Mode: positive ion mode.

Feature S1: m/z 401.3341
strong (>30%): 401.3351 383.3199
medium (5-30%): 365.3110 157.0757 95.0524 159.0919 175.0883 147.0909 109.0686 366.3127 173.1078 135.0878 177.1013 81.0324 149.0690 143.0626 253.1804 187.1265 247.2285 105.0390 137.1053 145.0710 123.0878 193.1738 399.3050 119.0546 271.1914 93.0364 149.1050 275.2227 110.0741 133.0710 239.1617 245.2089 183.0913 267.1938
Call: Neutral losses: 2 H2O to 365.3110. Small ions: 173.1078 C11H13N2+, 159.0919 C10H11N2+, 157.0757 C10H9N2+. Eluted at 6.6 min.

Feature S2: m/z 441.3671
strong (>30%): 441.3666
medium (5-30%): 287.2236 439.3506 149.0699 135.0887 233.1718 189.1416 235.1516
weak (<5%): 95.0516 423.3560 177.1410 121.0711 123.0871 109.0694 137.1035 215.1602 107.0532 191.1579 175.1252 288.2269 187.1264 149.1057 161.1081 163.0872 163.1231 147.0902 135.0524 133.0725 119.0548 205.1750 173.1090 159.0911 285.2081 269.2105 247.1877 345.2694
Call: Neutral losses: H2O to 423.3560. Small ions: 163.1231 C10H15N2+. Eluted at 6.6 min.

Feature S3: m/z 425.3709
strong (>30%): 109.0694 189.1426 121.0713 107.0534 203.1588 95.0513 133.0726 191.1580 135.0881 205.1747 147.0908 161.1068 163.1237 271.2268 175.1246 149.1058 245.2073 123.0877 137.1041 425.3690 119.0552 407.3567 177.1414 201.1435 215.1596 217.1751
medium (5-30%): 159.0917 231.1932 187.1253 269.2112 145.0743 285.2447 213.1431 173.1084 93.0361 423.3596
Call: Small ions: 159.0917 C10H11N2+. Eluted at 6.7 min.

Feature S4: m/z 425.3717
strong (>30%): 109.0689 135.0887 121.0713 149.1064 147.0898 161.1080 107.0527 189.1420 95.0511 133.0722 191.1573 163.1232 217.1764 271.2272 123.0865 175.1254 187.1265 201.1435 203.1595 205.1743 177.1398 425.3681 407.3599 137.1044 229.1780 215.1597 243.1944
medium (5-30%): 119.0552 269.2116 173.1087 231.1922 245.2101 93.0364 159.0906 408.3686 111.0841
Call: Neutral losses: H2O to 407.3599. Small ions: 163.1232 C10H15N2+. Eluted at 6.7 min.

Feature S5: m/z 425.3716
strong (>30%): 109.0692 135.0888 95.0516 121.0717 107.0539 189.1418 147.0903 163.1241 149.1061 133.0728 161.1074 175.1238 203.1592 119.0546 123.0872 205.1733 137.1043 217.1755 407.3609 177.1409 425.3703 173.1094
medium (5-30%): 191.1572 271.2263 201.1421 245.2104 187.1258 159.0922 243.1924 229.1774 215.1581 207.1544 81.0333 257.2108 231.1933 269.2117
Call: Neutral losses: H2O to 407.3609. Small ions: 161.1074 C10H13N2+, 81.0333 C5H5O+. Eluted at 6.7 min.

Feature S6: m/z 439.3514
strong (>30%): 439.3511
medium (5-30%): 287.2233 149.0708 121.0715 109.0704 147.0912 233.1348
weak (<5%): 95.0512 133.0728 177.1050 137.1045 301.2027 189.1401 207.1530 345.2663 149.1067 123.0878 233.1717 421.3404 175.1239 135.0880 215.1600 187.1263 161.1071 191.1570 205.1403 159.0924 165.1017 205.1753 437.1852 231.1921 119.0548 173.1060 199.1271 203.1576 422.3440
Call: Neutral losses: H2O to 421.3404. Small ions: 161.1071 C10H13N2+. Eluted at 6.7 min.

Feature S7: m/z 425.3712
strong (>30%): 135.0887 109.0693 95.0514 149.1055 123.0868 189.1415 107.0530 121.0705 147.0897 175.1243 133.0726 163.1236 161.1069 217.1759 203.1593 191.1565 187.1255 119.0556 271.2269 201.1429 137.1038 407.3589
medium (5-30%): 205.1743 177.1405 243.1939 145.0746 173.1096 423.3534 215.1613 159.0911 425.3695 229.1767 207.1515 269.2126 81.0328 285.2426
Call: Neutral losses: H2O to 407.3589. Small ions: 161.1069 C10H13N2+. Eluted at 6.7 min.

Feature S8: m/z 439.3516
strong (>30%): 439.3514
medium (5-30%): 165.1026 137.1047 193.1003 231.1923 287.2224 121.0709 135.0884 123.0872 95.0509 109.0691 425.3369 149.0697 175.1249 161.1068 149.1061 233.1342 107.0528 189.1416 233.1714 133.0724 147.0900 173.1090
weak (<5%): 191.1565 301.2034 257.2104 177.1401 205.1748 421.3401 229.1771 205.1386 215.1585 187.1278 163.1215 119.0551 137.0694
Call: Neutral losses: H2O to 421.3401. Small ions: 165.1026 C9H13N2O+. Eluted at 6.7 min.

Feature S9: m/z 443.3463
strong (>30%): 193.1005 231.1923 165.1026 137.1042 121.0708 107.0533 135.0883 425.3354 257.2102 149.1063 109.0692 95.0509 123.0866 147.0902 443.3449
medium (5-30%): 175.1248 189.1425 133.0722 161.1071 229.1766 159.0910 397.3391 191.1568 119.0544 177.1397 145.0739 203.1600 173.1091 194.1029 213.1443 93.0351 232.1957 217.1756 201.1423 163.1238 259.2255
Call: Neutral losses: H2O to 425.3354, CH2O2 to 397.3391. Small ions: 165.1026 C9H13N2O+, 161.1071 C10H13N2+. Eluted at 6.8 min.

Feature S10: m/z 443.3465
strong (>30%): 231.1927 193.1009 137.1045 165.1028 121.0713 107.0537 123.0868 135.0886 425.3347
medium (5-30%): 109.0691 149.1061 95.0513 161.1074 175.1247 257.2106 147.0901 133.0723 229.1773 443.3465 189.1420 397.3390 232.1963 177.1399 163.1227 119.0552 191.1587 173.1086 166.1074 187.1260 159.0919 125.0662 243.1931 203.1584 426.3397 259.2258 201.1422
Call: Neutral losses: H2O to 425.3347, CH2O2 to 397.3390. Small ions: 163.1227 C10H15N2+, 161.1074 C10H13N2+, 159.0919 C10H11N2+. Eluted at 6.8 min.

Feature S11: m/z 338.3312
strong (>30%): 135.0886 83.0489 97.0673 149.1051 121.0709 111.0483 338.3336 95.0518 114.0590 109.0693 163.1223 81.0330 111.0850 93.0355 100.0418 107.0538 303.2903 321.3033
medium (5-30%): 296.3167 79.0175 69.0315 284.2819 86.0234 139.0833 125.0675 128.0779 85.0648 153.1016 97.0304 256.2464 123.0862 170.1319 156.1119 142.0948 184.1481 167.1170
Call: Neutral losses: NH3 to 321.3033. Small ions: 86.0234 C3H4NO2+, 85.0648 C5H9O+, 83.0489 C5H7O+, 79.0175 C5H3O+. Eluted at 6.8 min.

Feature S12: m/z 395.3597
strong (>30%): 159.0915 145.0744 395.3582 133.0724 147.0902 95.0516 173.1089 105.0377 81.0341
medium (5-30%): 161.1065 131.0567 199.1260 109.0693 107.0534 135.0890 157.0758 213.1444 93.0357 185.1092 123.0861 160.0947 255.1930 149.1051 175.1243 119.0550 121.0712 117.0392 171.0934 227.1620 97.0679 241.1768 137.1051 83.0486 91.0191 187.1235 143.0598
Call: Small ions: 159.0915 C10H11N2+, 157.0758 C10H9N2+. Eluted at 6.8 min.

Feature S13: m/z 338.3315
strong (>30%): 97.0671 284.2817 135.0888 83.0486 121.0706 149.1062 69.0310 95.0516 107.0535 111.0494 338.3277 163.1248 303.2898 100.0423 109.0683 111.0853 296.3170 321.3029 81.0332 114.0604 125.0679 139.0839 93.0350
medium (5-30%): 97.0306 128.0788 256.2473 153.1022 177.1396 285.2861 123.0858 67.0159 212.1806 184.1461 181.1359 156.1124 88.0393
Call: Small ions: 88.0393 C3H6NO2+, 81.0332 C5H5O+. Eluted at 6.9 min.

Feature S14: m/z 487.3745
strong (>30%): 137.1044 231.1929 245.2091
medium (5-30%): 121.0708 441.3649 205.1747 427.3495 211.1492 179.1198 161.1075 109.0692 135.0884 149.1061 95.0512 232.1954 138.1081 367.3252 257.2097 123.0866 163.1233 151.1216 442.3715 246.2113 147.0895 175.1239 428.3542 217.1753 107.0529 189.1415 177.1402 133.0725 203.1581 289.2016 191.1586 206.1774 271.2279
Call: Small ions: 163.1233 C10H15N2+, 161.1075 C10H13N2+. Eluted at 6.9 min.

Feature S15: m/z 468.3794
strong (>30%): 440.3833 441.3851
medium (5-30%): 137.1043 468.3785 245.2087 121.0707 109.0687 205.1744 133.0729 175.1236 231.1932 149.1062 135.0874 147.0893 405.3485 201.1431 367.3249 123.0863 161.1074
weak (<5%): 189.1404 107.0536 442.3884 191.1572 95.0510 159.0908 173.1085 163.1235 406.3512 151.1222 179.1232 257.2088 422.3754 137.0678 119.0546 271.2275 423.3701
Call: Neutral losses: CO to 440.3833. Small ions: 161.1074 C10H13N2+. Eluted at 6.9 min.

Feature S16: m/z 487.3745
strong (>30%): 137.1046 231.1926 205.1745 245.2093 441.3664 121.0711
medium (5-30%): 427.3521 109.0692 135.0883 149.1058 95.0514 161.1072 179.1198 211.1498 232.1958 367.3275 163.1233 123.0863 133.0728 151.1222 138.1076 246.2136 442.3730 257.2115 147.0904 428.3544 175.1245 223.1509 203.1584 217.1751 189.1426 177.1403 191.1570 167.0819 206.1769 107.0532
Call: Neutral losses: C2H4O2 to 427.3521. Small ions: 167.0819 C8H11N2O2+, 163.1233 C10H15N2+, 161.1072 C10H13N2+. Eluted at 6.9 min.

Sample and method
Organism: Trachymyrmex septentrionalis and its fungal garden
MS platform: impact HD
Latitude and longitude as deposited: 39.87 N, 74.53 W
Extract: dichloromethane:methanol 2:1
Material: fungus garden
Data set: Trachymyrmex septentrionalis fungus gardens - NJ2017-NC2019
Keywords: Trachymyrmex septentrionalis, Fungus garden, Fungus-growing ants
